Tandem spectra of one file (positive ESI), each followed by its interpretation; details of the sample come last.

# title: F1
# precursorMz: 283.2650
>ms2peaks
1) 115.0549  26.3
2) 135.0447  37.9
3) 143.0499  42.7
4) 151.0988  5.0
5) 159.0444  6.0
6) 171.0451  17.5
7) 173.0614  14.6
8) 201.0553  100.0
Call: Composition C18H35O2+; not identified further. Some main peaks are unassigned, so the spectrum may be mixed. tR 8.2 min.

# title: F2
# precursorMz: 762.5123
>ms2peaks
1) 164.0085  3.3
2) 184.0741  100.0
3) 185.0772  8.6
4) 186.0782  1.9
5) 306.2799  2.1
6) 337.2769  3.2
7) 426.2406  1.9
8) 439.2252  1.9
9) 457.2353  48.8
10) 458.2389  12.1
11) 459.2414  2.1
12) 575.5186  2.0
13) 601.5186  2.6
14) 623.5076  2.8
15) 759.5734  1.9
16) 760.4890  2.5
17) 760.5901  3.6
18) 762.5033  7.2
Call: Composition C41H74NNaO8P+; not identified further. tR 8.3 min.

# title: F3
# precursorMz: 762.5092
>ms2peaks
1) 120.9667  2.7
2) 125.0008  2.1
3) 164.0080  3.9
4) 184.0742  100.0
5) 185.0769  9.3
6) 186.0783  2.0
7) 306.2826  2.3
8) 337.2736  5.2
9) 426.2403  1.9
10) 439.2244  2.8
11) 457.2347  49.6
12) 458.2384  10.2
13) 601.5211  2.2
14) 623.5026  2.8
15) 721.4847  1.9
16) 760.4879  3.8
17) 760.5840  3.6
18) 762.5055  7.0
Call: Composition C41H74NNaO8P+; not identified further. tR 8.4 min.

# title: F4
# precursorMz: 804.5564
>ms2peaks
1) 86.0968  10.7 = C5H12N+
2) 146.9826  100.0 = C2H5NaO4P+
3) 147.9859  3.1
4) 164.9929  6.8 = C2H7NaO5P+
5) 184.0744  11.2
6) 263.2385  3.4
7) 465.2400  5.3
8) 502.3296  3.0
9) 599.5063  29.7
10) 600.5116  10.7
11) 621.4896  67.1
12) 622.4919  34.3 = C35H70NNaO4P+
13) 623.4966  7.2
14) 745.4832  63.0 = C41H71NaO8P+
15) 746.4854  29.7
16) 747.4885  6.8
17) 751.5327  2.6
18) 804.5547  99.0 = C44H80NNaO8P+ precursor
Call: A weak lead: PC 36:4, C44H80NO8P, [M+Na]+. tR 8.5 min.

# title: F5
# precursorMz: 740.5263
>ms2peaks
1) 109.1011  1.1
2) 164.0085  1.6
3) 184.0737  1.6
4) 263.2383  2.1
5) 265.2534  1.4
6) 304.2663  1.8
7) 306.2807  100.0 = C20H36NO+
8) 307.2847  21.4
9) 308.2927  4.2
10) 337.2747  4.5 = C21H37O3+
11) 338.2785  1.1
12) 339.2903  1.1
13) 597.4908  1.1
14) 599.5085  1.3
15) 601.5220  32.4 = C39H69O4+
16) 602.5256  10.6
17) 603.5334  3.2
18) 738.5045  1.3
Call: [M+H]+ of C41H74NO8P; a weak lead is LNAPE 18:2/N-18:2, CCCCCC=CCC=CCCCCCCCC(=O)NCCOP(=O)(O)OCC(O)COC(=O)CCCCCCCC=CCC=CCCCCC or something close to it. tR 8.7 min.
Chance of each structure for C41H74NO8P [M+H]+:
  LNAPE 18:2/N-18:2, CCCCCC=CCC=CCCCCCCCC(=O)NCCOP(=O)(O)OCC(O)COC(=O)CCCCCCCC=CCC=CCCCCC 0.60
  other 0.40

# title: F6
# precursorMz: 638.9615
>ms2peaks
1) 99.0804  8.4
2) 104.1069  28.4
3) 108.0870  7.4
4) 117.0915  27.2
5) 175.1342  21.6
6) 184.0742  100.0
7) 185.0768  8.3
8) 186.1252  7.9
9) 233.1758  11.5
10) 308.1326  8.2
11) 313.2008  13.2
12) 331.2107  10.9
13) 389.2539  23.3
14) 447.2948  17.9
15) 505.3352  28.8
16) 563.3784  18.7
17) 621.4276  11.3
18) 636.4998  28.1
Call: Low-mass fragments fit 104.1069 C5H14NO+. Often a marker: 104.1069 (choline); isomers are possible. tR 8.7 min.

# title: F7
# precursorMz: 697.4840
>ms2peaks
1) 83.0866  6.8 = C6H11+
2) 95.0868  5.7 = C7H11+
3) 109.1036  12.2
4) 121.1027  5.7
5) 163.1487  7.0 = C12H19+
6) 175.1520  5.8
7) 245.2327  7.4
8) 261.2201  5.3
9) 263.2395  20.9
10) 306.2802  9.0
11) 337.2772  15.3
12) 597.4954  15.6
13) 599.5086  100.0 = C39H67O4+
14) 600.4420  5.3
15) 600.5097  64.2 = C39H68O4+•
16) 601.5213  19.4 = C39H69O4+
17) 603.5524  5.7
18) 697.4774  5.6 = C39H70O8P+ precursor
Call: A weak lead: PA 36:4, C39H69O8P, [M+H]+. tR 8.8 min.

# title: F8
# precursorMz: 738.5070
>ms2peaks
1) 120.9660  8.1
2) 164.0084  6.8 = C2H8NNaO4P+
3) 184.0742  22.3
4) 185.0769  3.8
5) 186.0777  3.7
6) 306.2796  100.0 = C20H36NO+
7) 307.2826  17.7
8) 308.2883  3.7
9) 313.2743  8.5 = C19H37O3+
10) 337.2728  6.9
11) 426.2380  19.4 = C20H38NNaO5P+
12) 427.2405  3.6
13) 433.2323  14.2 = C19H39NaO7P+
14) 434.2366  3.5
15) 599.5062  4.3
16) 601.5197  49.4 = C37H70NaO4+
17) 602.5229  10.4
18) 738.5049  7.4 = C39H74NNaO8P+ precursor
Call: Tentative composition C39H74NNaO8P+. tR 9.0 min.
Chance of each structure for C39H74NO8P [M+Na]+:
  LNAPE 16:0/N-18:2, CCCCCC=CCC=CCCCCCCCC(=O)NCCOP(=O)(O)OCC(O)COC(=O)CCCCCCCCCCCCCCC 0.30
  CCCCCC=CCC=CCCCCCCCC(=O)NCCOP(=O)(O)OCC(COCCCCCCCCCCCCCC)OC(C)=O 0.03
  other 0.67

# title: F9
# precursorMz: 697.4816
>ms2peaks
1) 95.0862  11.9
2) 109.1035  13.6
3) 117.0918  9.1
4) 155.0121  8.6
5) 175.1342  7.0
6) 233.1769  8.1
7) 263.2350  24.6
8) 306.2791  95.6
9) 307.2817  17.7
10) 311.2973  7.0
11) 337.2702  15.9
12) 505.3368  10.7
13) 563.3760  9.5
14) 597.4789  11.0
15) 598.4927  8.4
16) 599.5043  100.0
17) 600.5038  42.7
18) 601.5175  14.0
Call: C39H70O8P+; most likely C39H69O8P as [M+H]+. No structure assigned. Some main peaks are unassigned, so the spectrum may be mixed. tR 9.0 min.

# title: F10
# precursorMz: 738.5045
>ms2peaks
1) 120.9655  13.8
2) 184.0735  30.6
3) 185.0760  7.5
4) 265.2534  5.0 = C18H33O+
5) 306.2787  100.0
6) 307.2825  19.1
7) 313.2731  16.3 = C19H37O3+
8) 328.2592  4.7
9) 337.2732  8.2
10) 426.2371  30.6 = C20H38NNaO5P+
11) 427.2413  7.7
12) 433.2313  34.4 = C19H39NaO7P+
13) 434.2362  12.7
14) 457.2322  5.1 = C21H39NaO7P+
15) 599.5009  6.0 = C37H68NaO4+
16) 601.5200  49.6 = C37H70NaO4+
17) 602.5228  11.3
18) 738.5054  11.7 = C39H74NNaO8P+ precursor
Call: Tentative composition C39H74NNaO8P+. tR 9.0 min.
Chance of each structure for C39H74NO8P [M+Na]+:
  LNAPE 16:0/N-18:2, CCCCCC=CCC=CCCCCCCCC(=O)NCCOP(=O)(O)OCC(O)COC(=O)CCCCCCCCCCCCCCC 0.30
  CCCCCC=CCC=CCCCCCCCC(=O)NCCOP(=O)(O)OCC(COCCCCCCCCCCCCCC)OC(C)=O 0.03
  other 0.67

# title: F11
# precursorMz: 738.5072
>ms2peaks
1) 120.9664  10.5
2) 164.0085  6.6 = C2H8NNaO4P+
3) 184.0732  100.0
4) 185.0762  14.2
5) 306.2786  99.4
6) 307.2823  21.3
7) 313.2731  20.4 = C19H37O3+
8) 328.2620  6.7 = C20H35NNaO+
9) 337.2728  7.5
10) 426.2380  26.3 = C20H38NNaO5P+
11) 427.2431  6.9
12) 433.2320  85.6 = C19H39NaO7P+
13) 434.2339  15.8
14) 457.2328  11.9 = C21H39NaO7P+
15) 601.5191  68.1 = C37H70NaO4+
16) 602.5215  17.1
17) 735.5780  6.5
18) 738.5023  18.8 = C39H74NNaO8P+ precursor
Call: Tentative composition C39H74NNaO8P+. tR 9.1 min.

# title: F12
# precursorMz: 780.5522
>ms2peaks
1) 86.0965  10.7 = C5H12N+
2) 146.9818  97.8 = C2H5NaO4P+
3) 164.9924  6.8 = C2H7NaO5P+
4) 184.0734  66.7
5) 185.0769  3.3
6) 239.2370  2.9
7) 263.2373  2.9
8) 465.2369  4.8 = C23H39NaO6P+
9) 575.5038  34.1
10) 576.5065  13.0
11) 577.5103  3.1
12) 597.4857  65.6
13) 598.4891  26.7
14) 599.4925  5.3
15) 721.4779  64.4 = C39H71NaO8P+
16) 722.4818  29.6
17) 723.4861  6.4
18) 780.5523  100.0 = C42H80NNaO8P+ precursor
Call: C42H80NNaO8P+; most likely C42H80NO8P as [M+Na]+. No structure assigned. tR 9.1 min.

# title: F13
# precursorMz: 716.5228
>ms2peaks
1) 184.0736  1.4
2) 282.2802  8.5 = C18H36NO+
3) 283.2821  1.4
4) 306.2792  100.0 = C20H36NO+
5) 307.2824  22.3
6) 308.2849  2.3
7) 313.2734  7.5 = C19H37O3+
8) 314.2766  1.6
9) 575.5035  10.7 = C37H67O4+
10) 576.5074  4.9
11) 577.5132  1.4
Call: C39H75NO8P+; most likely C39H74NO8P as [M+H]+. No structure assigned. Likely class: Glycerophospholipids. tR 9.2 min.
Chance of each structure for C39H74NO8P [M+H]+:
  LNAPE 16:0/N-18:2, CCCCCC=CCC=CCCCCCCCC(=O)NCCOP(=O)(O)OCC(O)COC(=O)CCCCCCCCCCCCCCC 0.30
  CCCCCC=CCC=CCCCCCCCC(=O)NCCOP(=O)(O)OCC(COCCCCCCCCCCCCCC)OC(C)=O 0.08
  CCCCCC=CCC=CCCCCCCCC(=O)NCCOP(=O)(O)OCC(COCCCCCCCCCCC(C)C)OC(=O)CC 0.04
  other 0.58

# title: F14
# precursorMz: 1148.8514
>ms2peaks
1) 86.0965  3.1
2) 146.9818  8.1
3) 184.0731  100.0
4) 185.0759  4.2
5) 575.4946  2.5
6) 597.4839  6.9
7) 598.4931  3.0
8) 721.4782  14.3 = C34H75O11P2+
9) 722.4849  6.2
10) 723.4819  2.6
11) 758.5699  46.4 = C37H81N3O10P+
12) 759.5750  20.7
13) 760.5771  6.2
14) 761.5769  1.6
15) 780.5535  60.4
16) 781.5554  25.4
17) 782.5624  8.5
18) 783.5629  2.8
Call: A weak lead: LPE 24:0, C29H60NO7P, [2M+NH4]+. Another ion of the same compound would help confirm this. tR 9.2 min.

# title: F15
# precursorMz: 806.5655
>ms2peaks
1) 86.0958  7.6 = C5H12N+
2) 146.9816  100.0 = C2H5NaO4P+
3) 164.9926  8.1 = C2H7NaO5P+
4) 184.0737  41.7
5) 601.5174  14.3
6) 602.5202  7.0
7) 605.5535  11.5
8) 621.4896  9.6
9) 623.5008  33.5
10) 624.5054  15.9
11) 627.5315  15.3
12) 628.5372  6.5
13) 745.4862  10.1
14) 747.4968  37.5 = C41H73NaO8P+
15) 748.4951  18.8 = C40H72NNaO8P+
16) 751.5287  23.4
17) 804.5553  19.0
18) 806.5662  72.8 = C44H82NNaO8P+ precursor
Call: Tentative composition C44H82NNaO8P+. Likely class: Glycerophospholipids. tR 9.2 min.

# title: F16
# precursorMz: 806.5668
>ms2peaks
1) 86.0963  14.6 = C5H12N+
2) 146.9820  100.0 = C2H5NaO4P+
3) 164.9925  8.7 = C2H7NaO5P+
4) 184.0736  34.7
5) 601.5198  23.9
6) 602.5225  10.8
7) 605.5514  10.0
8) 621.4893  9.4
9) 623.5012  56.4
10) 624.5064  26.8
11) 627.5300  18.0
12) 745.4795  6.5
13) 747.4955  49.5 = C41H73NaO8P+
14) 748.4969  20.3
15) 749.4969  7.4
16) 751.5273  22.3
17) 804.5520  9.4
18) 806.5695  88.1 = C44H82NNaO8P+ precursor
Call: Tentative composition C44H82NNaO8P+. tR 9.2 min.

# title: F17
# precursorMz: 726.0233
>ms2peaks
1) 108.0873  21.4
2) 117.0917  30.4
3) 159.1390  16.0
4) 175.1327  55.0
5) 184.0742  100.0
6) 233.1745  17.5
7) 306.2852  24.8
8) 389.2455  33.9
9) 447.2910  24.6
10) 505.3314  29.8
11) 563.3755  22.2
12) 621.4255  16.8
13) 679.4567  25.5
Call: Low-mass fragments fit 159.1390 C9H19O2+, 117.0917 C6H13O2+. tR 9.3 min.

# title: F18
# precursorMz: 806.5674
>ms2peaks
1) 86.0965  10.0 = C5H12N+
2) 146.9816  100.0 = C2H5NaO4P+
3) 164.9936  5.0 = C2H7NaO5P+
4) 184.0734  10.8
5) 601.5188  25.7
6) 602.5225  10.7
7) 605.5497  4.5
8) 621.4884  5.9
9) 623.5003  61.8
10) 624.5052  25.4
11) 625.5108  7.9
12) 627.5317  9.3
13) 747.4942  64.2 = C41H73NaO8P+
14) 748.4984  32.8 = C41H74NaO8P+•
15) 749.5059  8.7
16) 751.5220  10.3 = C41H77NaO8P+
17) 804.5502  4.3
18) 806.5675  98.9 = C44H82NNaO8P+ precursor
Call: Tentative composition C44H82NNaO8P+. Likely class: Glycerophospholipids. tR 9.3 min.

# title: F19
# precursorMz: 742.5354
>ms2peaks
1) 95.0846  7.6
2) 184.0730  39.2 = C5H15NO4P+
3) 263.2340  6.6
4) 265.2560  8.9
5) 306.2796  100.0 = C20H36NO+
6) 307.2836  29.1
7) 308.2946  77.0 = C20H38NO+
8) 309.2974  17.1
9) 313.2729  7.6 = C19H37O3+
10) 337.2748  19.8 = C21H37O3+
11) 339.2909  16.7 = C21H39O3+
12) 433.2327  41.5
13) 434.2389  34.6
14) 599.5008  8.2 = C39H67O4+
15) 601.5200  73.0 = C39H69O4+
16) 602.5213  36.5
17) 603.5294  17.8
18) 739.5109  9.4
Call: Tentative composition C41H77NO8P+. tR 9.4 min.

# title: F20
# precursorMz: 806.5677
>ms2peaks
1) 86.0963  9.8 = C5H12N+
2) 146.9817  91.8 = C2H5NaO4P+
3) 164.9924  7.1 = C2H7NaO5P+
4) 184.0734  3.8
5) 265.2520  2.3
6) 467.2551  3.9
7) 601.5181  28.0
8) 602.5228  11.9
9) 603.5280  3.3
10) 623.5021  59.3
11) 624.5036  25.9
12) 625.5104  8.1
13) 627.5313  2.8
14) 747.4933  58.1 = C41H73NaO8P+
15) 748.4975  28.9
16) 749.5039  6.8
17) 751.5272  3.4
18) 806.5674  100.0 = C44H82NNaO8P+ precursor
Call: Tentative composition C44H82NNaO8P+. Likely class: Glycerophospholipids. tR 9.4 min.

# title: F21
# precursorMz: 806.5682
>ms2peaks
1) 86.0964  11.6 = C5H12N+
2) 146.9818  100.0 = C2H5NaO4P+
3) 164.9924  7.7 = C2H7NaO5P+
4) 184.0728  3.3
5) 265.2534  3.3
6) 465.2391  3.5
7) 467.2522  3.9
8) 601.5197  27.4
9) 602.5217  13.3
10) 603.5262  3.1
11) 623.5015  61.6
12) 624.5051  26.6
13) 625.5107  6.9
14) 747.4949  58.8 = C41H73NaO8P+
15) 748.4974  28.2
16) 749.5034  6.8
17) 751.5232  3.2
18) 806.5677  93.6 = C44H82NNaO8P+ precursor
Call: Tentative composition C44H82NNaO8P+. Likely class: Glycerophospholipids. tR 9.5 min.

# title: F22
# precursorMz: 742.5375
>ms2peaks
1) 184.0726  13.0 = C5H15NO4P+
2) 306.2790  100.0 = C20H36NO+
3) 307.2824  22.8
4) 308.2951  98.7 = C20H38NO+
5) 309.2979  24.0
6) 310.2978  2.8
7) 313.2735  4.1 = C19H37O3+
8) 337.2705  7.0
9) 338.2775  3.0
10) 339.2897  4.5 = C21H39O3+
11) 433.2336  10.8 = C21H38O7P+
12) 434.2346  8.4
13) 599.4978  3.5
14) 601.5195  8.0 = C39H69O4+
15) 602.5214  4.2
16) 603.5325  4.7 = C39H71O4+
17) 605.5443  2.0
18) 739.5034  2.0
Call: Tentative composition C41H77NO8P+. tR 9.7 min.

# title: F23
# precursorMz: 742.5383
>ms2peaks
1) 164.0096  17.0
2) 184.0750  6.8
3) 306.2802  100.0 = C20H36NO+
4) 307.2815  21.2
5) 308.2944  88.5 = C20H38NO+
6) 309.2987  19.8
7) 313.2702  7.1
8) 337.2715  9.0
9) 339.2911  5.3 = C21H39O3+
10) 433.2342  8.1 = C21H38O7P+
11) 434.2383  7.9
12) 577.5264  5.9
13) 599.5013  10.6 = C39H67O4+
14) 600.5072  5.5
15) 601.5199  5.7 = C39H69O4+
16) 603.5344  13.1 = C39H71O4+
17) 604.5400  4.7
18) 740.5223  8.3
Call: Tentative composition C41H77NO8P+. tR 9.9 min.

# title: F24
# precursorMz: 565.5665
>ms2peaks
1) 95.0864  5.1 = C7H11+
2) 281.2940  14.5 = C18H37N2+
3) 282.2797  100.0 = C18H36NO+
4) 283.2854  14.4
5) 299.3075  23.5 = C18H39N2O+
6) 300.2903  17.3 = C18H38NO2+
7) 309.3246  11.4
8) 310.3100  94.0 = C20H40NO+
9) 311.2642  4.7
10) 311.3134  21.0
11) 312.3282  6.4 = C20H42NO+
12) 327.3384  14.7 = C20H43N2O+
13) 328.3432  7.2
14) 565.5696  7.1 = C36H73N2O2+ precursor
Call: [M+H]+ of C36H72N2O2; probably N-[2-(hexadecanoylamino)ethyl]octadecanamide, CCCCCCCCCCCCCCCCCC(=O)NCCNC(=O)CCCCCCCCCCCCCCC or a near isomer. tR 9.9 min.
Chance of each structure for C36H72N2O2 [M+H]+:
  N-[2-(hexadecanoylamino)ethyl]octadecanamide, CCCCCCCCCCCCCCCCCC(=O)NCCNC(=O)CCCCCCCCCCCCCCC 0.73
  other 0.27

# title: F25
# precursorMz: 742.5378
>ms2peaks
1) 120.9660  7.1
2) 164.0086  16.0
3) 184.0737  9.2 = C5H15NO4P+
4) 265.2498  8.7
5) 306.2801  99.1 = C20H36NO+
6) 307.2812  18.1
7) 308.2949  100.0 = C20H38NO+
8) 309.3006  23.4
9) 313.2722  7.4
10) 337.2744  8.8 = C21H37O3+
11) 433.2357  6.3 = C21H38O7P+
12) 434.2371  7.3
13) 577.5219  12.2 = C37H69O4+
14) 599.4985  12.7
15) 603.5380  76.9 = C39H71O4+
16) 604.5401  30.2
17) 605.5446  7.5
18) 740.5200  16.2
Call: Tentative composition C41H77NO8P+. tR 10.0 min.

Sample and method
Source given for the study: food metagenome
Instrument: maXis
Preparation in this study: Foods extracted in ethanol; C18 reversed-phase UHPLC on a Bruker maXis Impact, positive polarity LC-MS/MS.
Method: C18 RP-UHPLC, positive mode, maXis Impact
Extract: ethanol
Material: food
Dose: 1x dilution
Data set: FOOD Project - Plate 1
Repository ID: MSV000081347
